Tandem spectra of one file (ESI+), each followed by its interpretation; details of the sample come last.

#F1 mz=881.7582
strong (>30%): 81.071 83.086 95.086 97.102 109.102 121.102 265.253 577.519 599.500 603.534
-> By mass alone: 121.102 C9H13+, 109.102 C8H13+, 97.102 C7H13+, 95.086 C7H11+, 83.086 C6H11+, 81.071 C6H9+. RT = 68.5 min

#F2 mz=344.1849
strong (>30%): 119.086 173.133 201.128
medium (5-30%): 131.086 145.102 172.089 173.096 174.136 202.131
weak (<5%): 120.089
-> By mass alone: 145.102 C11H13+, 131.086 C10H11+, 119.086 C9H11+. RT = 68.6 min

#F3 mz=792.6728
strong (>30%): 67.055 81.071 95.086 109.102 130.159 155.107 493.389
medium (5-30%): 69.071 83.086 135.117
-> By mass alone: 130.159 C8H20N+, 109.102 C8H13+, 95.086 C7H11+, 83.086 C6H11+, 81.071 C6H9+, 69.071 C5H9+, 67.055 C5H7+. RT = 68.7 min

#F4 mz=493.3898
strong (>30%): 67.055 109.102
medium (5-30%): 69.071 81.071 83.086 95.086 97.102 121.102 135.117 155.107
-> By mass alone: 121.102 C9H13+, 109.102 C8H13+, 97.102 C7H13+, 95.086 C7H11+, 83.086 C6H11+, 81.071 C6H9+, 69.071 C5H9+, 67.055 C5H7+. RT = 68.7 min

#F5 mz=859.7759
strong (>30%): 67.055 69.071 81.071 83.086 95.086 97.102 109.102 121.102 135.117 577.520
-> By mass alone: 121.102 C9H13+, 109.102 C8H13+, 97.102 C7H13+, 95.086 C7H11+, 83.086 C6H11+, 81.071 C6H9+, 69.071 C5H9+, 67.055 C5H7+. RT = 68.8 min

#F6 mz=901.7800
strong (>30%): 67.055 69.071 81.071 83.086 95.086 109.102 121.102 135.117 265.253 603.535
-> By mass alone: 121.102 C9H13+, 109.102 C8H13+, 95.086 C7H11+, 83.086 C6H11+, 81.071 C6H9+, 69.071 C5H9+, 67.055 C5H7+. RT = 68.8 min

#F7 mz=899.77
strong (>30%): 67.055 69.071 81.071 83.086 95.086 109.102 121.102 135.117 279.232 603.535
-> By mass alone: 121.102 C9H13+, 109.102 C8H13+, 95.086 C7H11+, 83.086 C6H11+, 81.071 C6H9+, 69.071 C5H9+, 67.055 C5H7+. RT = 68.8 min

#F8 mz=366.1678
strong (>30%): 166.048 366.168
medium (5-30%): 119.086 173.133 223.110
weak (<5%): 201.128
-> By mass alone: 119.086 C9H11+. RT = 68.9 min

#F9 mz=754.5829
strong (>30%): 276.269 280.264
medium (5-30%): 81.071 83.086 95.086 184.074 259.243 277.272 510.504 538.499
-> By mass alone: 95.086 C7H11+, 83.086 C6H11+, 81.071 C6H9+. RT = 69.0 min

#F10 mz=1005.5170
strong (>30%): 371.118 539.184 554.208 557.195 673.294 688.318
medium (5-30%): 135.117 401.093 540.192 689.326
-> Not annotated. RT = 69.0 min

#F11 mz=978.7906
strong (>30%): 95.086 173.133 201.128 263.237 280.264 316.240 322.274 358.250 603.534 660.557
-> By mass alone: 95.086 C7H11+. RT = 69.1 min

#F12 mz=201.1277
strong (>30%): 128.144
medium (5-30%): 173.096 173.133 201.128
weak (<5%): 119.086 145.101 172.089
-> By mass alone: 128.144 C8H18N+. RT = 69.1 min

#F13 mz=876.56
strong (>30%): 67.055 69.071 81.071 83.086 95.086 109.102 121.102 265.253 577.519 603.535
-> By mass alone: 121.102 C9H13+, 109.102 C8H13+, 95.086 C7H11+, 83.086 C6H11+, 81.071 C6H9+, 69.071 C5H9+, 67.055 C5H7+. RT = 69.3 min

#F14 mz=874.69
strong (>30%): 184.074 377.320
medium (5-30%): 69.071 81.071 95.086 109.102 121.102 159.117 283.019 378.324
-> By mass alone: 159.117 C12H15+, 121.102 C9H13+, 109.102 C8H13+, 95.086 C7H11+, 81.071 C6H9+, 69.071 C5H9+. RT = 69.3 min

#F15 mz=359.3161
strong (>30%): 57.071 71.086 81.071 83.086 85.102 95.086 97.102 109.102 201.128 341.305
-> By mass alone: 109.102 C8H13+, 97.102 C7H13+, 95.086 C7H11+, 85.102 C6H13+, 83.086 C6H11+, 81.071 C6H9+, 71.086 C5H11+, 57.071 C4H9+. RT = 69.3 min

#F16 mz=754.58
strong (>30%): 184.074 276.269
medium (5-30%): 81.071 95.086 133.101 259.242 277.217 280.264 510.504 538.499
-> By mass alone: 133.101 C10H13+, 95.086 C7H11+, 81.071 C6H9+. RT = 69.3 min

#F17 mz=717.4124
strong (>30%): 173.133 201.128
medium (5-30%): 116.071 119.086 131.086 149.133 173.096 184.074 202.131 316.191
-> By mass alone: 149.133 C11H17+, 131.086 C10H11+, 119.086 C9H11+, 116.071 C5H10NO2+. RT = 69.4 min

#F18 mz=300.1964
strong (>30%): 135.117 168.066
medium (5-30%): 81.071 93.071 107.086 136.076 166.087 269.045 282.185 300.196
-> By mass alone: 107.086 C8H11+, 93.071 C7H9+, 81.071 C6H9+. RT = 69.4 min

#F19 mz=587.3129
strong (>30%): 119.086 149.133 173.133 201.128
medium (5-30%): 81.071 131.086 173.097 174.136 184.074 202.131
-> By mass alone: 149.133 C11H17+, 131.086 C10H11+, 119.086 C9H11+, 81.071 C6H9+. RT = 69.4 min

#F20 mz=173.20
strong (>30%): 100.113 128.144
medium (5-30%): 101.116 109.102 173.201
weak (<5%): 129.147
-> By mass alone: 128.144 C8H18N+, 100.113 C6H14N+. RT = 69.4 min

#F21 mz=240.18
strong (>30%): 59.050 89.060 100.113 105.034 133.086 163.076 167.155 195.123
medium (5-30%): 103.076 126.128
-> By mass alone: 126.128 C8H16N+, 100.113 C6H14N+. RT = 69.4 min

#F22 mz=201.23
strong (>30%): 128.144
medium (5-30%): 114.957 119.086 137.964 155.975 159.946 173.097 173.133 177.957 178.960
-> Unassigned. RT = 69.5 min

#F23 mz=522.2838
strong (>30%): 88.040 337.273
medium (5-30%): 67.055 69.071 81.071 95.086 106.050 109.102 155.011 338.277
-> By mass alone: 109.102 C8H13+, 106.050 C3H8NO3+, 95.086 C7H11+, 88.040 C3H6NO2+, 81.071 C6H9+, 69.071 C5H9+, 67.055 C5H7+. RT = 69.6 min

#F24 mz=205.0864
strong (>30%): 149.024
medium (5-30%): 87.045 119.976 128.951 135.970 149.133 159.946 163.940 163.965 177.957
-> By mass alone: 87.045 C4H7O2+. RT = 69.6 min

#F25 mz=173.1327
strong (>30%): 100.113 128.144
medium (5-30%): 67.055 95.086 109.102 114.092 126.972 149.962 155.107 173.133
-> By mass alone: 95.086 C7H11+, 67.055 C5H7+. RT = 69.8 min

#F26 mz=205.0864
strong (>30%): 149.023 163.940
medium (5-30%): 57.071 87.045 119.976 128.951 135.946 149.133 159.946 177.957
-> By mass alone: 87.045 C4H7O2+, 57.071 C4H9+. RT = 69.9 min

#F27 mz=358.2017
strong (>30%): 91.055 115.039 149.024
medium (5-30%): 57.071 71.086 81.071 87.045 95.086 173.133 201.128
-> By mass alone: 115.039 C5H7O3+, 95.086 C7H11+, 91.055 C7H7+, 87.045 C4H7O2+, 81.071 C6H9+, 71.086 C5H11+, 57.071 C4H9+. Commonly read as 91.055 (benzyl or tropylium), though other structures fit. RT = 70.0 min

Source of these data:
Organism or sample type: Aspergillus aculeatus
Acquired on: Q Exactive
Study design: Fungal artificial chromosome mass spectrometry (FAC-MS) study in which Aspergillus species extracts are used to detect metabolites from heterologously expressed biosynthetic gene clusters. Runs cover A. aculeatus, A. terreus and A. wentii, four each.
Project: FAC-MS A terreus
Keywords: FAC-MS
